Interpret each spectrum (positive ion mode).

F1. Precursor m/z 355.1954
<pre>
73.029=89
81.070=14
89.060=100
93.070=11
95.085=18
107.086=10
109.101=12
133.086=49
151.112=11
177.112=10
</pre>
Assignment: Likely formula C15H30O9 ([M+H]+, ion C15H31O9+). (p = 0.85). RT = 251 s.
Structure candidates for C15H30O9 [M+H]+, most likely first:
- O=COCCOCCOCCOCCOCCOCCOCCO (in silico) (0.13)
- O=C(O)CCOCCOCCOCCOCCOCCOCCO (0.07)
- other (0.80)

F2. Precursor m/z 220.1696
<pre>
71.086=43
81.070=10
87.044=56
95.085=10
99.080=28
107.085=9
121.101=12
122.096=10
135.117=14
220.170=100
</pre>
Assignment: Likely formula C14H21NO ([M+H]+, ion C14H22NO+). (p = 0.76). RT = 254 s

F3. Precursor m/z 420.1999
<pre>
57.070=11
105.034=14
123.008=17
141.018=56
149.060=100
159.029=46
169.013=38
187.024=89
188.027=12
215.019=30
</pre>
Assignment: Likely 2-[2-[2-(2-benzoyloxyethoxy)ethoxy]ethoxy]ethyl benzoate, O=C(OCCOCCOCCOCCOC(=O)c1ccccc1)c1ccccc1 (C22H26O7, [M+NH4]+). Class: Benzene and substituted derivatives. (p = 0.71). RT = 243 s.
Structure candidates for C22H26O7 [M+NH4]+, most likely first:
- 2-[2-[2-(2-benzoyloxyethoxy)ethoxy]ethoxy]ethyl benzoate, O=C(OCCOCCOCCOCCOC(=O)c1ccccc1)c1ccccc1 (0.71)
- other (0.29)

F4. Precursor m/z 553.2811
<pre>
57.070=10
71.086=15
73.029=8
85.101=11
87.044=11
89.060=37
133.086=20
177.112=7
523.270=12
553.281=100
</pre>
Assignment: Neutral losses: CH2O to 523.270. Ion formula probably C23H46NaO13+. Another ion of the same compound would help confirm this. (p = 0.59). RT = 277 s

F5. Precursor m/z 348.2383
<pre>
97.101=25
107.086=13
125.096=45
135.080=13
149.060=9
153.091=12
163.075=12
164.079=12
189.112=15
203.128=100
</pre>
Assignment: Likely formula C17H30O6 ([M+NH4]+, ion C17H34NO6+). (p = 0.84). RT = 256 s

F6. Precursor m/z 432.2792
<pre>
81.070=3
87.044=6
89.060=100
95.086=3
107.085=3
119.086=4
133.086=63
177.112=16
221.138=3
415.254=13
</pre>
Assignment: Neutral losses: NH3 to 415.254. Likely Nonaethylene glycol, OCCOCCOCCOCCOCCOCCOCCOCCOCCO (C18H38O10, [M+NH4]+). (p = 0.86). RT = 250 s.
Structure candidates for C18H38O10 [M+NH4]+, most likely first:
- Nonaethylene glycol, OCCOCCOCCOCCOCCOCCOCCOCCOCCO (0.86)
- other (0.14)

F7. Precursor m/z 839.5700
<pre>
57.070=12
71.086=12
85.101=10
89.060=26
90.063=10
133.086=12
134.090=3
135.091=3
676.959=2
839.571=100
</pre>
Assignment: Likely formula C41H84O15 ([M+Na]+, ion C41H84NaO15+). Class: Organooxygen compounds. Another ion of the same compound would help confirm this. (p = 0.77). RT = 293 s

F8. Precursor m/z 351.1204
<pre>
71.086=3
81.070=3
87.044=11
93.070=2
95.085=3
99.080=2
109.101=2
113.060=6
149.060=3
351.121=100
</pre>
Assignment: Likely formula C19H20O5 ([M+Na]+, ion C19H20NaO5+). Another ion of the same compound would help confirm this. (p = 0.82). RT = 257 s

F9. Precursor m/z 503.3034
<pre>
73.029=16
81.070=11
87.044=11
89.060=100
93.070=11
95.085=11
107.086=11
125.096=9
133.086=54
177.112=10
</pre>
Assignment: Tentatively undecaethylene glycol, OCCOCCOCCOCCOCCOCCOCCOCCOCCOCCOCCO (C22H46O12, [M+H]+). (p = 0.52). RT = 245 s.
Structure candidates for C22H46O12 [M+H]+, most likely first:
- undecaethylene glycol, OCCOCCOCCOCCOCCOCCOCCOCCOCCOCCOCCO (0.52)
- other (0.48)

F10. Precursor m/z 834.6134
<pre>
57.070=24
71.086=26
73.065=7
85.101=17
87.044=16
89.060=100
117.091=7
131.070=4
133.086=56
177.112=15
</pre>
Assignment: Likely formula C41H84O15 ([M+NH4]+, ion C41H88NO15+). Class: Organooxygen compounds. (p = 0.83). RT = 296 s.
Structure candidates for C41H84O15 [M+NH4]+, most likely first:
- CCCCCCCCCCCCCOCCOCCOCCOCCOCCOCCOCCOCCOCCOCCOCCOCCOCCOCCO (0.28)
- CC(C)CCCCCCCCCCOCCOCCOCCOCCOCCOCCOCCOCCOCCOCCOCCOCCOCCOCCO (0.06)
- other (0.66)

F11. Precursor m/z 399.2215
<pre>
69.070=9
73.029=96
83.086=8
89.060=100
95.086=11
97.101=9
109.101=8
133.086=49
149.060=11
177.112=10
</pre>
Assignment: Likely formula C17H34O10 ([M+H]+, ion C17H35O10+). (p = 0.88). RT = 248 s.
Structure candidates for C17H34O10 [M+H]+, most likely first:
- O=COCCOCCOCCOCCOCCOCCOCCOCCO (in silico) (0.17)
- O=C(O)CCOCCOCCOCCOCCOCCOCCOCCO (0.15)
- other (0.68)

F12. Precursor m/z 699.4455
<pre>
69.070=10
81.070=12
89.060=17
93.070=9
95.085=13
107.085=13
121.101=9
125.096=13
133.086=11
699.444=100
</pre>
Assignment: Low-mass fragments fit 125.096 C8H13O+, 107.085 C8H11+, 95.085 C7H11+, 89.060 C4H9O2+, 81.070 C6H9+. Often a marker: 89.060 (polyethylene glycol unit); isomers are possible. Ranked ion formulas (unconfirmed): C41H63O9+ 0.65. Top candidate: [M+H]+ of C41H62O9. RT = 264 s

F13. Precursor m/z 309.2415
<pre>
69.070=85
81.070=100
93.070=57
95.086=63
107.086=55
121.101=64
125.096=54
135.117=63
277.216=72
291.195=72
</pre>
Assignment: Neutral losses: CH4O to 277.216. A weak lead: FA 18:3;O methyl ester, C19H32O3, [M+H]+. (p = 0.62). RT = 250 s

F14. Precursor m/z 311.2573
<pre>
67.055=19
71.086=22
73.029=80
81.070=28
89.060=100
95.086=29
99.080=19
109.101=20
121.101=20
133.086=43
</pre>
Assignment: Ion formula probably C19H35O3+. (p = 0.59). RT = 264 s

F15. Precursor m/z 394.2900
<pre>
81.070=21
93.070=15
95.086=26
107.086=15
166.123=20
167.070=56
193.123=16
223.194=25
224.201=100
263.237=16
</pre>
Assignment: Low-mass fragments fit 166.123 C10H16NO+, 107.086 C8H11+, 95.086 C7H11+, 93.070 C7H9+, 81.070 C6H9+. RT = 255 s

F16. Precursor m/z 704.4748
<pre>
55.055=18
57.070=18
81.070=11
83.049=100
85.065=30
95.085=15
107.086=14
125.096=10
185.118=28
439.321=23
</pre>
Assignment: Low-mass fragments fit 95.085 C7H11+, 85.065 C5H9O+, 83.049 C5H7O+, 57.070 C4H9+, 55.055 C4H7+. Ranked ion formulas (unconfirmed): C40H66NO9+ 0.24. RT = 263 s

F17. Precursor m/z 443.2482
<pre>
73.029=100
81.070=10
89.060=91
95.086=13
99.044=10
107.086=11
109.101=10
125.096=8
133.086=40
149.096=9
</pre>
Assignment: Likely formula C19H38O11 ([M+H]+, ion C19H39O11+). (p = 0.78). RT = 246 s.
Structure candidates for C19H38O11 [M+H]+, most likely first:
- O=C(O)CCOCCOCCOCCOCCOCCOCCOCCOCCO (0.11)
- O=COCCOCCOCCOCCOCCOCCOCCOCCOCCO (in silico) (0.03)
- other (0.86)

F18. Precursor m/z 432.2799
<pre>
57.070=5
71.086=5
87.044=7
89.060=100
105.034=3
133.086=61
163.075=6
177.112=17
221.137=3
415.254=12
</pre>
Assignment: Neutral losses: NH3 to 415.254. Likely Nonaethylene glycol, OCCOCCOCCOCCOCCOCCOCCOCCOCCO (C18H38O10, [M+NH4]+). (p = 0.87). RT = 283 s.
Structure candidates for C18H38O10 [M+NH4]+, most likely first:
- Nonaethylene glycol, OCCOCCOCCOCCOCCOCCOCCOCCOCCO (0.87)
- other (0.13)

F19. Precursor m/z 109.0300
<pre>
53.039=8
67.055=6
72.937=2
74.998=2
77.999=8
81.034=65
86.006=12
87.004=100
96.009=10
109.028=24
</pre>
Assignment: Likely formula C6H4O2 ([M+H]+, ion C6H5O2+). Much of the strong signal is not assigned to this ion. RT = 249 s

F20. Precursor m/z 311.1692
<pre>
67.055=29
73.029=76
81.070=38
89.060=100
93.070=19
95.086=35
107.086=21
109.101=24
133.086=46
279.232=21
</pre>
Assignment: Likely formula C13H26O8 ([M+H]+, ion C13H27O8+). (p = 0.76). RT = 266 s.
Structure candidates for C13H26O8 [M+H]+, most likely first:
- O=COCCOCCOCCOCCOCCOCCO (0.48)
- O=C(O)CCOCCOCCOCCOCCOCCO (0.04)
- other (0.48)

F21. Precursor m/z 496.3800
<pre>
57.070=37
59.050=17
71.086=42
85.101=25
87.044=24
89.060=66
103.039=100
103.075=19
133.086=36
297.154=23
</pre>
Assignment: Low-mass fragments fit 133.086 C6H13O3+, 103.039 C4H7O3+, 89.060 C4H9O2+, 71.086 C5H11+, 57.070 C4H9+. Often a marker: 133.086 (polyethylene glycol unit), 89.060 (polyethylene glycol unit); isomers are possible. RT = 300 s

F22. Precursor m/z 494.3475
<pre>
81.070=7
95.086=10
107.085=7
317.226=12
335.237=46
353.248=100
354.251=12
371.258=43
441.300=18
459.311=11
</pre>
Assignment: Neutral losses: H2O + NH3 to 459.311. Composition C28H48NO6+; not identified further. Much of the strong signal is not assigned to this ion. RT = 246 s

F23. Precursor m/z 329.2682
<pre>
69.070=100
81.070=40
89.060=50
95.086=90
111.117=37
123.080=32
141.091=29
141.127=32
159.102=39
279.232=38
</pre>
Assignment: Likely formula C19H36O4 ([M+H]+, ion C19H37O4+). (p = 0.75). RT = 280 s

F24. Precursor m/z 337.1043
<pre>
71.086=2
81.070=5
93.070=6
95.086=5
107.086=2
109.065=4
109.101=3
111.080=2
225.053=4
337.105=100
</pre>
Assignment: Likely formula C18H18O5 ([M+Na]+, ion C18H18NaO5+). This scan alone may not settle the call. (p = 0.72). RT = 254 s

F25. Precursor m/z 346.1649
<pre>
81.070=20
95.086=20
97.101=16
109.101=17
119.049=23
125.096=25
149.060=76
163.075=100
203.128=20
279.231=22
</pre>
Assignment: Tentatively 2-(2-benzoyloxyethoxy)ethyl 4-methylbenzoate, Cc1ccc(C(=O)OCCOCCOC(=O)c2ccccc2)cc1 or a related isomer (C19H20O5, [M+NH4]+). (p = 0.51). RT = 258 s.
Structure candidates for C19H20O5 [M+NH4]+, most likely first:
- 2-(2-benzoyloxyethoxy)ethyl 4-methylbenzoate, Cc1ccc(C(=O)OCCOCCOC(=O)c2ccccc2)cc1 (0.38)
- other (0.62)

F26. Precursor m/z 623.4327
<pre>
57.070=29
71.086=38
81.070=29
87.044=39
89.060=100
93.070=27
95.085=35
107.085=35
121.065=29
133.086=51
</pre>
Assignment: Ion formula probably C39H59O6+. This scan alone may not settle the call. (p = 0.84). RT = 265 s

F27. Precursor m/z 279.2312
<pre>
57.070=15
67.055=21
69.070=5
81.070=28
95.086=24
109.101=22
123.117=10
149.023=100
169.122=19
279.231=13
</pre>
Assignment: Composition C18H31O2+; not identified further. Class: Fatty Acyls. (p = 1.00). RT = 282 s

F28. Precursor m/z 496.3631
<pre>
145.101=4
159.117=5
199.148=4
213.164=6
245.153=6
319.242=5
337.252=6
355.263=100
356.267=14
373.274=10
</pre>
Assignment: Composition C28H50NO6+; not identified further. Much of the strong signal is not assigned to this ion. RT = 260 s

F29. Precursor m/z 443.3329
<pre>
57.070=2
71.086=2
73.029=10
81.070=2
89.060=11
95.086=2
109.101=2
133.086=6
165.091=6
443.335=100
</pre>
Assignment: Likely formula C23H48O6 ([M+Na]+, ion C23H48NaO6+). Class: Organooxygen compounds. Another ion of the same compound would help confirm this. (p = 0.83). RT = 293 s

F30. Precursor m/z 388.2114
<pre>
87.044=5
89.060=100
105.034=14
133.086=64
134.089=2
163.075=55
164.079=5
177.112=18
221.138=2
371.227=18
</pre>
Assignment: Ion formula probably C22H30NO5+. (p = 0.64). RT = 271 s

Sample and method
Source given for the study: environmental samples
Mass spectrometer: Q Exactive
Preparation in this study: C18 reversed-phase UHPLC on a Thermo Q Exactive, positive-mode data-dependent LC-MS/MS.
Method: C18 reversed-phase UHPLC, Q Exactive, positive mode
Study: EMP 500 Metabolomics
Accession: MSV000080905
